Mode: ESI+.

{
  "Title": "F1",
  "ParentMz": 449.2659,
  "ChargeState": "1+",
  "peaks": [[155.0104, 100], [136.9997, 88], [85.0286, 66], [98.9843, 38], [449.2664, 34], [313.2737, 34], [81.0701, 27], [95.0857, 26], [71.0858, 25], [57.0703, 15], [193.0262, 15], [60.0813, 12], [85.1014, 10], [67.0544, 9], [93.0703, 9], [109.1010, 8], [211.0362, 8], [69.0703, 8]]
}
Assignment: Tentative composition C22H42O7P+. Another ion of the same compound would help confirm this. (p = 0.77). Elutes at 6.4 min.
Fragment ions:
- 57.0703 C4H9+
- 67.0544 C5H7+
- 69.0703 C5H9+
- 71.0858 C5H11+
- 81.0701 C6H9+
- 85.0286 C4H5O2+
- 85.1014 C6H13+
- 93.0703 C7H9+
- 95.0857 C7H11+
- 98.9843 H4O4P+
- 109.1010 C8H13+
- 136.9997 C3H6O4P+
- 155.0104 C3H8O5P+
- 193.0262 C6H10O5P+
- 211.0362 C6H12O6P+
- 313.2737 C19H37O3+ (loss of C3H5O4P)
- 449.2664 C22H42O7P+ precursor

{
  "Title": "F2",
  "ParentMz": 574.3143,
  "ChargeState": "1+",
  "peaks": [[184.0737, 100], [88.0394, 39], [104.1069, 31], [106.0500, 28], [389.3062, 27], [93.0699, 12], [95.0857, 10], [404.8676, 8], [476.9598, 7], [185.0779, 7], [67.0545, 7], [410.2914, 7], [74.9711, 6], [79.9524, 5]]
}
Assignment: Ion C28H49NO9P+, likely [M+H]+ of C28H48NO9P; structure open. Class: Glycerophospholipids. A better scan would help confirm this. (p = 0.82). Elutes at 6.4 min.
Fragment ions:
- 67.0545 C5H7+
- 88.0394 C3H6NO2+
- 93.0699 C7H9+
- 95.0857 C7H11+
- 104.1069 C5H14NO+
- 106.0500 C3H8NO3+
- 184.0737 C5H15NO4P+
- 389.3062 C25H41O3+ (loss of C3H8NO6P)
- 410.2914 C23H40NO5+ (loss of C5H9O4P)

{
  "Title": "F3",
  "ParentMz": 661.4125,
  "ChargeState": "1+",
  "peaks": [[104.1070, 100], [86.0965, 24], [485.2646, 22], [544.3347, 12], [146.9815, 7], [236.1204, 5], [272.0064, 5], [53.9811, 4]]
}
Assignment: Small ions: 104.1070 C5H14NO+, 86.0965 C5H12N+. Elutes at 6.3 min.

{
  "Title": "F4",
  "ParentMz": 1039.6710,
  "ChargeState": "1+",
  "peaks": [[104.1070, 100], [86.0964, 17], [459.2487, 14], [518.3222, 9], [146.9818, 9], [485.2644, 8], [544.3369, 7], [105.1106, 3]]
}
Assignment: Probably LPC 18:2, C26H50NO7P, as [2M+H]+. Another ion of the same compound would help confirm this. (p = 0.85). Elutes at 6.3 min.
Fragment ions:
- 86.0964 C5H12N+
- 104.1070 C5H14NO+
- 459.2487 C25H35N2O6+

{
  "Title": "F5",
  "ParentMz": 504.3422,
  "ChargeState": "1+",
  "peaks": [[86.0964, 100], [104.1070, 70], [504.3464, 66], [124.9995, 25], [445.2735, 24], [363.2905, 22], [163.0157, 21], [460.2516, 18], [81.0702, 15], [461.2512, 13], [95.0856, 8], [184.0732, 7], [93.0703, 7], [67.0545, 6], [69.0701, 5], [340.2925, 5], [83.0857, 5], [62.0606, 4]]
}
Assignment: Tentative composition C26H51NO6P+. Class: Glycerophospholipids. (p = 0.84). Elutes at 6.3 min.
Fragment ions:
- 62.0606 C2H8NO+
- 67.0545 C5H7+
- 69.0701 C5H9+
- 81.0702 C6H9+
- 83.0857 C6H11+
- 86.0964 C5H12N+
- 93.0703 C7H9+
- 95.0856 C7H11+
- 104.1070 C5H14NO+
- 124.9995 C2H6O4P+
- 163.0157 C5H8O4P+
- 184.0732 C5H15NO4P+
- 363.2905 C23H39O3+ (loss of C3H12NO3P)
- 504.3464 C26H51NO6P+ precursor

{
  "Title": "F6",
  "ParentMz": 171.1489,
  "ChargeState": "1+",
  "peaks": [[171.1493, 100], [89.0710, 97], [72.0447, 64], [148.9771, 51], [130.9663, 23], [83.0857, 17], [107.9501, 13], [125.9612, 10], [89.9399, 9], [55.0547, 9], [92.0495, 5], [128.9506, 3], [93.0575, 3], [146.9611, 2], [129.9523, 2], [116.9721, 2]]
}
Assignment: [M+H]+ of C9H18N2O; a weak lead is 3-Cyclohexyl-1,1-dimethylurea, CN(C)C(=O)NC1CCCCC1 or something close to it. (p = 0.65). Elutes at 6.3 min.
Ranked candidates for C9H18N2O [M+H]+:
- 3-Cyclohexyl-1,1-dimethylurea, CN(C)C(=O)NC1CCCCC1: 0.35
- other: 0.65
Fragment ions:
- 55.0547 C4H7+ (loss of C5H12N2O)
- 72.0447 C3H6NO+ (loss of C6H13N)
- 83.0857 C6H11+ (loss of C3H8N2O)
- 89.0710 C3H9N2O+ (loss of C6H10)
- 92.0495 C6H6N+ (loss of C3H13NO)
- 171.1493 C9H19N2O+ precursor

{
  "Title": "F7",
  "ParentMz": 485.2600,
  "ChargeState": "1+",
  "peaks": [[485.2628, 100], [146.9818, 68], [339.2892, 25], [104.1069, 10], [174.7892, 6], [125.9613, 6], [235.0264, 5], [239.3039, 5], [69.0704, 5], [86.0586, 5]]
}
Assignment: Small ions: 104.1069 C5H14NO+, 69.0704 C5H9+. Elutes at 6.3 min.

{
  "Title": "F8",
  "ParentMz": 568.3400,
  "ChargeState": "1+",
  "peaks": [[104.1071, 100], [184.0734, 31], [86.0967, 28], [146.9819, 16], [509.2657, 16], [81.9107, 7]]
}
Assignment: Ion C28H52NNaO7P+, likely [M+Na]+ of C28H52NO7P; structure open. Class: Glycerophospholipids. (p = 0.70). Elutes at 6.4 min.
Fragment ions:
- 86.0967 C5H12N+
- 104.1071 C5H14NO+
- 146.9819 C2H5NaO4P+
- 509.2657 C25H43NaO7P+ (loss of C3H9N)

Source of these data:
Organism or sample type: Mus musculus
MS platform: Q Exactive
Sample: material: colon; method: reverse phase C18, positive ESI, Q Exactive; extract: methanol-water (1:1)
Data set: ABX 3D Mouse Plates 1-16
Accession: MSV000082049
